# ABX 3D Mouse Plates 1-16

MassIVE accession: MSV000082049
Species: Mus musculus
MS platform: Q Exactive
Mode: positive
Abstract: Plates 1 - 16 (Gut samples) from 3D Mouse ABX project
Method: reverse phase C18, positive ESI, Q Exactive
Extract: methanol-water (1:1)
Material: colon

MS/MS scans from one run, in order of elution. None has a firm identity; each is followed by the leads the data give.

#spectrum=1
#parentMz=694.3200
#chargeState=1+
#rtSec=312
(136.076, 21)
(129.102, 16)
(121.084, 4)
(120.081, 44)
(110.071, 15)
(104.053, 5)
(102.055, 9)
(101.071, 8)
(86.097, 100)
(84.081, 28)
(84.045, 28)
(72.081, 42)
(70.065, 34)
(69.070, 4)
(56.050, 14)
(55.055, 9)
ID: Small ions: 136.076 C8H10NO+, 129.102 C6H13N2O+, 120.081 C8H10N+, 110.071 C5H8N3+, 102.055 C4H8NO2+, 101.071 C4H9N2O+, 86.097 C5H12N+, 84.081 C5H10N+, 84.045 C4H6NO+, 72.081 C4H10N+, 70.065 C4H8N+, 56.050 C3H6N+, 55.055 C4H7+. Commonly read as 136.076 (tyrosine immonium), 120.081 (phenylalanine immonium), 86.097 (leucine or isoleucine immonium), though other structures fit. No confident formula. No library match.

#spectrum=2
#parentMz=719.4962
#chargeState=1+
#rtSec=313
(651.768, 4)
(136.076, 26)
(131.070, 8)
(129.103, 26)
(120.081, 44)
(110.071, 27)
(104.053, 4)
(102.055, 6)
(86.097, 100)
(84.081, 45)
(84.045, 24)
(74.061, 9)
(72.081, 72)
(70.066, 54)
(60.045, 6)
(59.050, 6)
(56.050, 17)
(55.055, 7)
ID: Small ions: 136.076 C8H10NO+, 131.070 C6H11O3+, 129.103 C6H13N2O+, 120.081 C8H10N+, 110.071 C5H8N3+, 102.055 C4H8NO2+, 86.097 C5H12N+, 84.081 C5H10N+, 84.045 C4H6NO+, 74.061 C3H8NO+, 72.081 C4H10N+, 70.066 C4H8N+, 60.045 C2H6NO+, 59.050 C3H7O+, 56.050 C3H6N+, 55.055 C4H7+. Commonly read as 136.076 (tyrosine immonium), 120.081 (phenylalanine immonium), 110.071 (histidine immonium), though other structures fit. No confident formula. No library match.

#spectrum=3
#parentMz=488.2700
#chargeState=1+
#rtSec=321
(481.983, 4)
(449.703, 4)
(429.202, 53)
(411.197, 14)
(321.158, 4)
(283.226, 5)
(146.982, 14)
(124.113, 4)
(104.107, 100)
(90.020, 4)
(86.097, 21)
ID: Small ions: 104.107 C5H14NO+, 86.097 C5H12N+. Commonly read as 104.107 (choline), 86.097 (leucine or isoleucine immonium), though other structures fit. No confident formula. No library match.

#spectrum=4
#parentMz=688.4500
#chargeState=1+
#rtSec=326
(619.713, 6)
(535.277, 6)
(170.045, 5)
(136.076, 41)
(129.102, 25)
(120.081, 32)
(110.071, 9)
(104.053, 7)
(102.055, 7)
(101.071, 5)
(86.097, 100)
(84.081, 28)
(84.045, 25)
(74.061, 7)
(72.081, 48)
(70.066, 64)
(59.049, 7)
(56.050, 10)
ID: Small ions: 136.076 C8H10NO+, 129.102 C6H13N2O+, 120.081 C8H10N+, 110.071 C5H8N3+, 102.055 C4H8NO2+, 86.097 C5H12N+, 84.081 C5H10N+, 84.045 C4H6NO+, 74.061 C3H8NO+, 72.081 C4H10N+, 70.066 C4H8N+, 59.049 C3H7O+, 56.050 C3H6N+. Commonly read as 136.076 (tyrosine immonium), 120.081 (phenylalanine immonium), 86.097 (leucine or isoleucine immonium), though other structures fit. No confident formula. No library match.

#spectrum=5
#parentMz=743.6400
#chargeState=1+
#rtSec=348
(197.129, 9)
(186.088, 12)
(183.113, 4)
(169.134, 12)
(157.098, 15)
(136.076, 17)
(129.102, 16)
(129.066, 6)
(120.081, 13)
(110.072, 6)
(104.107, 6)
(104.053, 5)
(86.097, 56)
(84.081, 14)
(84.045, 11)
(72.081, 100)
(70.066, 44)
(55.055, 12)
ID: Small ions: 169.134 C9H17N2O+, 157.098 C7H13N2O2+, 136.076 C8H10NO+, 129.102 C6H13N2O+, 129.066 C5H9N2O2+, 120.081 C8H10N+, 110.072 C5H8N3+, 104.107 C5H14NO+, 86.097 C5H12N+, 84.081 C5H10N+, 84.045 C4H6NO+, 72.081 C4H10N+, 70.066 C4H8N+, 55.055 C4H7+. Commonly read as 136.076 (tyrosine immonium), 86.097 (leucine or isoleucine immonium), 70.066 (proline immonium), though other structures fit. No confident formula. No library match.

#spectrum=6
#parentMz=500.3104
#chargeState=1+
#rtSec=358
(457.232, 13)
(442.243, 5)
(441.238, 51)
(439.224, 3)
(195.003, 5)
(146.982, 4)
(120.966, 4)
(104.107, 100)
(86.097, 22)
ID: Tentatively the lipid LPC O-16:2 (C24H48NO6P, [M+Na]+). Confidence 0.60.
Peaks:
  86.097 C5H12N+
  104.107 C5H14NO+
  195.003 C3H9NaO6P+
  441.238 C21H39NaO6P+ (C3H9N lost)

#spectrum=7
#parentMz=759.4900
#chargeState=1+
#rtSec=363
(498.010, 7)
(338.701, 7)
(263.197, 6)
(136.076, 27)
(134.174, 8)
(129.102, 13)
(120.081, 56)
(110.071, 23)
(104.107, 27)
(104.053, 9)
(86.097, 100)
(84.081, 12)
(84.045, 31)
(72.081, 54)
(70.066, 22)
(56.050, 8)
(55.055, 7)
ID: Small ions: 136.076 C8H10NO+, 129.102 C6H13N2O+, 120.081 C8H10N+, 110.071 C5H8N3+, 104.107 C5H14NO+, 86.097 C5H12N+, 84.081 C5H10N+, 84.045 C4H6NO+, 72.081 C4H10N+, 70.066 C4H8N+, 56.050 C3H6N+, 55.055 C4H7+. Commonly read as 136.076 (tyrosine immonium), 120.081 (phenylalanine immonium), 110.071 (histidine immonium), though other structures fit. No confident formula. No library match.

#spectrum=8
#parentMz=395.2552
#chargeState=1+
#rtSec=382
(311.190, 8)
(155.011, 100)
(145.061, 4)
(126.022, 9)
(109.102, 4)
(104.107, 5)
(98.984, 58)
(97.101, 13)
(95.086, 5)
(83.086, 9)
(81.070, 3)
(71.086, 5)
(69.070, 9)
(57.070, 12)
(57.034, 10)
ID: Tentatively the lipid LPA O-16:1 (C19H39O6P, [M+H]+). Confidence 0.55.
Peaks:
  57.034 C3H5O+
  57.070 C4H9+
  69.070 C5H9+
  71.086 C5H11+
  83.086 C6H11+
  95.086 C7H11+
  97.101 C7H13+
  98.984 H4O4P+
  109.102 C8H13+
  155.011 C3H8O5P+

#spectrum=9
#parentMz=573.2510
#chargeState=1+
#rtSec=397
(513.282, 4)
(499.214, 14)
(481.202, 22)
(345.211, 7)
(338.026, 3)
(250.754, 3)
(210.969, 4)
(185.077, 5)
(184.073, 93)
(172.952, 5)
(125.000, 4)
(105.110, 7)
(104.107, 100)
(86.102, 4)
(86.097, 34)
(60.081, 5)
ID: Small ions: 104.107 C5H14NO+, 86.097 C5H12N+. Commonly read as 104.107 (choline), though other structures fit. No confident formula. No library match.

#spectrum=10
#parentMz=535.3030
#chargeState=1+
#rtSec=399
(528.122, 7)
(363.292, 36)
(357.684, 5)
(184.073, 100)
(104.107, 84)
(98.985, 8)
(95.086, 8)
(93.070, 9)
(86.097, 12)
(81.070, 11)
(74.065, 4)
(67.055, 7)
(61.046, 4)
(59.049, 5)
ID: Small ions: 104.107 C5H14NO+, 95.086 C7H11+, 93.070 C7H9+, 86.097 C5H12N+, 81.070 C6H9+, 67.055 C5H7+, 59.049 C3H7O+. Commonly read as 104.107 (choline), though other structures fit. No confident formula. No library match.

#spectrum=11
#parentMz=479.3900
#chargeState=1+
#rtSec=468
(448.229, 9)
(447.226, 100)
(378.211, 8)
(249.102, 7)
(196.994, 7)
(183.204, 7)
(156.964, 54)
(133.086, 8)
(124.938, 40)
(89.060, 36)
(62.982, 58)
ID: Small ions: 133.086 C6H13O3+, 89.060 C4H9O2+. Commonly read as 89.060 (polyethylene glycol unit), though other structures fit. No confident formula. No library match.
